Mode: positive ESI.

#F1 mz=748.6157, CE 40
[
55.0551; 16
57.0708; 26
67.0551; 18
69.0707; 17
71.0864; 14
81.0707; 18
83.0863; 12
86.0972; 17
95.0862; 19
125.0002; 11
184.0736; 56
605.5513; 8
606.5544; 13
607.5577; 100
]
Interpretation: By mass alone: 95.0862 C7H11+, 86.0972 C5H12N+, 83.0863 C6H11+, 81.0707 C6H9+, 71.0864 C5H11+, 69.0707 C5H9+, 67.0551 C5H7+, 57.0708 C4H9+, 55.0551 C4H7+. The spectrum may be mixed. RT = 390 s

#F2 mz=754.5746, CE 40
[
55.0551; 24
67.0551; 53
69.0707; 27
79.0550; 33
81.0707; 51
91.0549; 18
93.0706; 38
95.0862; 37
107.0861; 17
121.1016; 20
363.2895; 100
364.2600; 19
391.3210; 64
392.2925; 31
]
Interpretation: Ion formula C43H81NO7P+; adduct and structure open. Confidence 1.00. RT = 395 s.
Annotated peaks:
121.1016: C9H13+
107.0861: C8H11+
95.0862: C7H11+
93.0706: C7H9+
91.0549: C7H7+
81.0707: C6H9+
79.0550: C6H7+
69.0707: C5H9+
67.0551: C5H7+
55.0551: C4H7+

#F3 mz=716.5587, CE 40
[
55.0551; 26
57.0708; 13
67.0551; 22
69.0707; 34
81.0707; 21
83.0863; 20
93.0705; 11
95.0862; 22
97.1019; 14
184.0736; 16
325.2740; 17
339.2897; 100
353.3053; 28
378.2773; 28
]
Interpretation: Ion formula C40H79NO7P+; adduct and structure open. Confidence 1.00. RT = 388 s.
Annotated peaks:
184.0736: C5H15NO4P+
97.1019: C7H13+
95.0862: C7H11+
93.0705: C7H9+
83.0863: C6H11+
81.0707: C6H9+
69.0707: C5H9+
67.0551: C5H7+
57.0708: C4H9+
55.0551: C4H7+

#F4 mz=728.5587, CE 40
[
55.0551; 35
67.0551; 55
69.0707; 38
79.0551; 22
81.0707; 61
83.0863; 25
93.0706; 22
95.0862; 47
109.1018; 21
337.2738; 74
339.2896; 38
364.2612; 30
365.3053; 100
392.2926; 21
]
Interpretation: Ion formula C41H79NO7P+; adduct and structure open. Class: Glycerophospholipids. Confidence 0.99. RT = 384 s.
Annotated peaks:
109.1018: C8H13+
95.0862: C7H11+
93.0706: C7H9+
83.0863: C6H11+
81.0707: C6H9+
79.0551: C6H7+
69.0707: C5H9+
67.0551: C5H7+
55.0551: C4H7+

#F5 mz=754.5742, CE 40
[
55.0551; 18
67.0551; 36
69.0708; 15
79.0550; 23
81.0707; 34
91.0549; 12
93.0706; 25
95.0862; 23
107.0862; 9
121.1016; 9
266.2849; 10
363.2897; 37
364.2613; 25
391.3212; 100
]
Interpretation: Ion formula C43H81NO7P+; adduct and structure open. Confidence 1.00. RT = 390 s.
Annotated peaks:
266.2849: C18H36N+
121.1016: C9H13+
107.0862: C8H11+
95.0862: C7H11+
93.0706: C7H9+
91.0549: C7H7+
81.0707: C6H9+
79.0550: C6H7+
69.0708: C5H9+
67.0551: C5H7+
55.0551: C4H7+

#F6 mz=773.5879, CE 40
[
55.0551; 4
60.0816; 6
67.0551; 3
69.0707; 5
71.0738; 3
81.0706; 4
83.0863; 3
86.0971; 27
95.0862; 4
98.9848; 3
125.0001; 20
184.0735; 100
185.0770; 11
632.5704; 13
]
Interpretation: Ion formula C43H83NO8P+; adduct and structure open. What was isolated is the M+1 isotope of that ion. Confidence 0.97. The spectrum may be mixed. RT = 389 s

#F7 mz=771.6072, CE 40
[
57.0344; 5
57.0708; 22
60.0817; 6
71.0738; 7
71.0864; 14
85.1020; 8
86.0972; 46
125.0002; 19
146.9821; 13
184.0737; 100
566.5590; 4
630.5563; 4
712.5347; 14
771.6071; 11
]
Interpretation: Best ion formula, uncertain: C42H86NNaO7P+. What was isolated is the M+1 isotope of that ion. Confidence 0.82. RT = 398 s

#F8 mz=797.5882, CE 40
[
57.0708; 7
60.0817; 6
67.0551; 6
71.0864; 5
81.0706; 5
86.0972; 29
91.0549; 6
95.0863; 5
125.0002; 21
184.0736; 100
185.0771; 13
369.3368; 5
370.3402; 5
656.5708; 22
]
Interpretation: Ion formula C45H83NO8P+; adduct and structure open. What was isolated is the M+1 isotope of that ion. Confidence 0.93. RT = 393 s

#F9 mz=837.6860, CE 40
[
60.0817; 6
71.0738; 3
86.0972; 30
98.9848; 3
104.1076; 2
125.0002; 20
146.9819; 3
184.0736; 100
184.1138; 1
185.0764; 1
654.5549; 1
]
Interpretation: By mass alone: 86.0972 C5H12N+, 60.0817 C3H10N+. RT = 387 s

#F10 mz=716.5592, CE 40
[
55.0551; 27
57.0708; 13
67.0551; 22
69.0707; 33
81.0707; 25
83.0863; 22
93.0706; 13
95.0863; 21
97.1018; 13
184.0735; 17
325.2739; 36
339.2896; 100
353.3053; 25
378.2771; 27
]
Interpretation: Ion formula C40H79NO7P+; adduct and structure open. Class: Glycerophospholipids. Confidence 0.99. RT = 392 s.
Annotated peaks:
184.0735: C5H15NO4P+
97.1018: C7H13+
95.0863: C7H11+
93.0706: C7H9+
83.0863: C6H11+
81.0707: C6H9+
69.0707: C5H9+
67.0551: C5H7+
57.0708: C4H9+
55.0551: C4H7+

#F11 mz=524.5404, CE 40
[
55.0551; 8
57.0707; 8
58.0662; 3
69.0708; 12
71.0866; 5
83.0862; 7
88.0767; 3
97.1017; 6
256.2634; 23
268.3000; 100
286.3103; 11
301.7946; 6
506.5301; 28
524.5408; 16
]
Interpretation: Ion formula C34H70NO2+; adduct and structure open. RT = 386 s

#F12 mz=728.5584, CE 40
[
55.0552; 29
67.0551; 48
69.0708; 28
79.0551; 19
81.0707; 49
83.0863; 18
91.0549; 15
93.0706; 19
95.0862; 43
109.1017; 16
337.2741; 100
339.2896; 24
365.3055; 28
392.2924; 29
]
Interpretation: Ion formula C41H79NO7P+; adduct and structure open. Class: Glycerophospholipids. Confidence 1.00. RT = 389 s.
Annotated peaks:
109.1017: C8H13+
95.0862: C7H11+
93.0706: C7H9+
91.0549: C7H7+
83.0863: C6H11+
81.0707: C6H9+
79.0551: C6H7+
69.0708: C5H9+
67.0551: C5H7+
55.0552: C4H7+

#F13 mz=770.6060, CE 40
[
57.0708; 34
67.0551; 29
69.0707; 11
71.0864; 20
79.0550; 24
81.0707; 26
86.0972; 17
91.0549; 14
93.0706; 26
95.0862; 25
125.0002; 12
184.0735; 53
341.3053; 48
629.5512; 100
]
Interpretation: Best ion formula, uncertain: C44H85NO7P+. Confidence 0.80. The spectrum may be mixed. RT = 380 s.
Annotated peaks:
184.0735: C5H15NO4P+
125.0002: C2H6O4P+
95.0862: C7H11+
93.0706: C7H9+
91.0549: C7H7+
86.0972: C5H12N+
81.0707: C6H9+
79.0550: C6H7+
71.0864: C5H11+
69.0707: C5H9+
67.0551: C5H7+
57.0708: C4H9+

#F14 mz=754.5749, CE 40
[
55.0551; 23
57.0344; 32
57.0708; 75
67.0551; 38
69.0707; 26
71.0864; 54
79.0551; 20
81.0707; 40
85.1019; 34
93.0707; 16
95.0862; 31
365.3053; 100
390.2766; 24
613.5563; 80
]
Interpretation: Ion formula C43H81NO7P+; adduct and structure open. Class: Glycerophospholipids. Confidence 0.99. RT = 381 s.
Annotated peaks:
95.0862: C7H11+
93.0707: C7H9+
85.1019: C6H13+
81.0707: C6H9+
79.0551: C6H7+
71.0864: C5H11+
69.0707: C5H9+
67.0551: C5H7+
57.0708: C4H9+
57.0344: C3H5O+
55.0551: C4H7+

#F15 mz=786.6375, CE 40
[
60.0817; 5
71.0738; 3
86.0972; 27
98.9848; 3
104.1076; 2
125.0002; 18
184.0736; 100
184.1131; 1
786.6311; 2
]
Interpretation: Best ion formula, uncertain: C45H89NO7P+. Confidence 0.81. RT = 396 s.
Annotated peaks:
184.0736: C5H15NO4P+
125.0002: C2H6O4P+
86.0972: C5H12N+
60.0817: C3H10N+

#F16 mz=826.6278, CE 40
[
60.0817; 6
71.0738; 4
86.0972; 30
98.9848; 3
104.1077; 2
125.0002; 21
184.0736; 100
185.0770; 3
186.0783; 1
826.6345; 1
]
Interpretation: Best ion formula, uncertain: C47H89NO8P+. RT = 381 s.
Annotated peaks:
826.6345: C47H89NO8P+ (precursor)
184.0736: C5H15NO4P+
125.0002: C2H6O4P+
86.0972: C5H12N+
60.0817: C3H10N+

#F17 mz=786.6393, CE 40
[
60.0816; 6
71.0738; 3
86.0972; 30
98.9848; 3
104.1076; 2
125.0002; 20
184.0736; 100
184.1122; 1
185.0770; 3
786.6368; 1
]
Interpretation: Best ion formula, uncertain: C45H89NO7P+. Confidence 0.81. RT = 392 s.
Annotated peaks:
786.6368: C45H89NO7P+ (precursor)
184.0736: C5H15NO4P+
125.0002: C2H6O4P+
86.0972: C5H12N+
60.0816: C3H10N+

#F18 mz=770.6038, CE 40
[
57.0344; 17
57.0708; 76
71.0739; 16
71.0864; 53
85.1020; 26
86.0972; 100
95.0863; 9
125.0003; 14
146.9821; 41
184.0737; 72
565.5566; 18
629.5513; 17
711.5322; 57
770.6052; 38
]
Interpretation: Likely formula C42H86NO7P ([M+Na]+, ion C42H86NNaO7P+). Class: Glycerophospholipids. Confidence 0.73. RT = 397 s.
Annotated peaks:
770.6052: C42H86NNaO7P+ (precursor)
711.5322: C39H77NaO7P+ (loss of C3H9N)
146.9821: C2H5NaO4P+
95.0863: C7H11+
86.0972: C5H12N+
85.1020: C6H13+
71.0864: C5H11+
57.0708: C4H9+
57.0344: C3H5O+

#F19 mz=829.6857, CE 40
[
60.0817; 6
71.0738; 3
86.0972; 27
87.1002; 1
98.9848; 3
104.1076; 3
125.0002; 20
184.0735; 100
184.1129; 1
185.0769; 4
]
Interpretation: By mass alone: 86.0972 C5H12N+, 60.0817 C3H10N+. RT = 396 s

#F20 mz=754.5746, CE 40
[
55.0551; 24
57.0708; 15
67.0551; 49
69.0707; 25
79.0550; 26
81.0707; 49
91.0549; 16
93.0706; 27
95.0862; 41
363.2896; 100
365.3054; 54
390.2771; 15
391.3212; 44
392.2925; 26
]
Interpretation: Ion formula C43H81NO7P+; adduct and structure open. Class: Glycerophospholipids. Confidence 0.99. RT = 386 s.
Annotated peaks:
95.0862: C7H11+
93.0706: C7H9+
91.0549: C7H7+
81.0707: C6H9+
79.0550: C6H7+
69.0707: C5H9+
67.0551: C5H7+
57.0708: C4H9+
55.0551: C4H7+

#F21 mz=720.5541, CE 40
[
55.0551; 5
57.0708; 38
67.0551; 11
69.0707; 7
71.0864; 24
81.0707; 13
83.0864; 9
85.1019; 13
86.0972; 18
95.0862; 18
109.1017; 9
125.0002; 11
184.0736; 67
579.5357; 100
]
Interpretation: Ion formula C39H79NO8P+; adduct and structure open. Confidence 1.00. RT = 388 s.
Annotated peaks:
184.0736: C5H15NO4P+
125.0002: C2H6O4P+
109.1017: C8H13+
95.0862: C7H11+
86.0972: C5H12N+
85.1019: C6H13+
83.0864: C6H11+
81.0707: C6H9+
71.0864: C5H11+
69.0707: C5H9+
67.0551: C5H7+
57.0708: C4H9+
55.0551: C4H7+

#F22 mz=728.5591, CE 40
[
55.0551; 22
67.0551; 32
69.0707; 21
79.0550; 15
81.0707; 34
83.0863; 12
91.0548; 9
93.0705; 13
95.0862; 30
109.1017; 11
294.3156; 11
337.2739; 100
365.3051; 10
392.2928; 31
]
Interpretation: Ion formula C41H79NO7P+; adduct and structure open. Confidence 1.00. RT = 394 s.
Annotated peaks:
109.1017: C8H13+
95.0862: C7H11+
93.0705: C7H9+
91.0548: C7H7+
83.0863: C6H11+
81.0707: C6H9+
79.0550: C6H7+
69.0707: C5H9+
67.0551: C5H7+
55.0551: C4H7+

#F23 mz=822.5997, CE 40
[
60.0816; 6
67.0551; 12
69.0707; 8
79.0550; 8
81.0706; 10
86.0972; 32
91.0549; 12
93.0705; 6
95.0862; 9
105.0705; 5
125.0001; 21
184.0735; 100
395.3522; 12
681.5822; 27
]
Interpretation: Best ion formula, uncertain: C47H85NO8P+. Confidence 0.86. RT = 392 s.
Annotated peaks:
184.0735: C5H15NO4P+
125.0001: C2H6O4P+
105.0705: C8H9+
95.0862: C7H11+
93.0705: C7H9+
91.0549: C7H7+
86.0972: C5H12N+
81.0706: C6H9+
79.0550: C6H7+
69.0707: C5H9+
67.0551: C5H7+
60.0816: C3H10N+

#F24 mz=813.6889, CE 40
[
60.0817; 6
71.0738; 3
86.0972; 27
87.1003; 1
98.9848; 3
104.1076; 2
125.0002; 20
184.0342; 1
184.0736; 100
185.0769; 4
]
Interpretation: By mass alone: 86.0972 C5H12N+, 60.0817 C3H10N+. RT = 396 s

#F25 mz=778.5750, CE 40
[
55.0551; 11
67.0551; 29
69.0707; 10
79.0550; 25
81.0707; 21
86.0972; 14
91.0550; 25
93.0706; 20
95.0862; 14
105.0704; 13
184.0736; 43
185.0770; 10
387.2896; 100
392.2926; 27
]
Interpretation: Ion formula C45H81NO7P+; adduct and structure open. Confidence 1.00. RT = 384 s.
Annotated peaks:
184.0736: C5H15NO4P+
105.0704: C8H9+
95.0862: C7H11+
93.0706: C7H9+
91.0550: C7H7+
86.0972: C5H12N+
81.0707: C6H9+
79.0550: C6H7+
69.0707: C5H9+
67.0551: C5H7+
55.0551: C4H7+

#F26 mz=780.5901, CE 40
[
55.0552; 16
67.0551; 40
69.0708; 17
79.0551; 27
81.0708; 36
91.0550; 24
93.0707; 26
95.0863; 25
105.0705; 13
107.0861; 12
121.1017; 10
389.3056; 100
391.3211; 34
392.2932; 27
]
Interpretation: Ion formula C45H83NO7P+; adduct and structure open. Class: Glycerophospholipids. Confidence 0.96. RT = 398 s.
Annotated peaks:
392.2932: C24H40O4+•
121.1017: C9H13+
107.0861: C8H11+
105.0705: C8H9+
95.0863: C7H11+
93.0707: C7H9+
91.0550: C7H7+
81.0708: C6H9+
79.0551: C6H7+
69.0708: C5H9+
67.0551: C5H7+
55.0552: C4H7+

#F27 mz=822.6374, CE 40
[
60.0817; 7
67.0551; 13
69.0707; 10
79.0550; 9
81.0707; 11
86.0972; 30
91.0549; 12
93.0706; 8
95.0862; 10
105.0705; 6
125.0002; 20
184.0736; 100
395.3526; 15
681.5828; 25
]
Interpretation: Likely the lipid PC O-40:5 (C48H88NO7P, [M+H]+). Confidence 0.83. The spectrum may be mixed. RT = 396 s.
Annotated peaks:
681.5828: C38H82O7P+
184.0736: C5H15NO4P+
125.0002: C2H6O4P+
105.0705: C8H9+
95.0862: C7H11+
93.0706: C7H9+
91.0549: C7H7+
86.0972: C5H12N+
81.0707: C6H9+
79.0550: C6H7+
69.0707: C5H9+
67.0551: C5H7+
60.0817: C3H10N+

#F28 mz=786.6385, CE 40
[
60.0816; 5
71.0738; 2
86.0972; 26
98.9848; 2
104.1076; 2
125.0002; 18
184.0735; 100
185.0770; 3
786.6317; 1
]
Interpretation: Best ion formula, uncertain: C45H89NO7P+. Confidence 0.81. RT = 382 s.
Annotated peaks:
184.0735: C5H15NO4P+
125.0002: C2H6O4P+
86.0972: C5H12N+
60.0816: C3H10N+

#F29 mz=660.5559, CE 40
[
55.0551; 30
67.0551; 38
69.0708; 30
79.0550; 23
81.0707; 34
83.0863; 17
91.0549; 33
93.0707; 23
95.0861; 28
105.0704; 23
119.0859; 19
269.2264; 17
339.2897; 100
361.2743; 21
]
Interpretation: Ion formula C41H74NO5+; adduct and structure open. Confidence 1.00. RT = 388 s.
Annotated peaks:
119.0859: C9H11+
105.0704: C8H9+
95.0861: C7H11+
93.0707: C7H9+
91.0549: C7H7+
83.0863: C6H11+
81.0707: C6H9+
79.0550: C6H7+
69.0708: C5H9+
67.0551: C5H7+
55.0551: C4H7+

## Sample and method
Organism or sample type: Homo sapiens
Mass spectrometer: Thermo Q Exactive HF hybrid Orbitrap
Time: 4 days
Strain: A549
Treatment: mock infection (DMEM only)
Material: A549 cells
Data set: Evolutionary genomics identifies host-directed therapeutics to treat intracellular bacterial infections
